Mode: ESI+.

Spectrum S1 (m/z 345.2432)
strong (>30%): 76.0396 81.0701 [C6H9+] 90.9768 91.0544 [C7H7+] 93.0699 [C7H9+] 105.0699 [C8H9+] 121.1012 [C9H13+] 131.0857 [C10H11+] 133.1014 [C10H13+] 171.1173 [C13H15+ (C9H18O3 lost)]
Identity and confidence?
Tentative composition C22H33O3+. Confidence 0.70. RT 6.8 min.
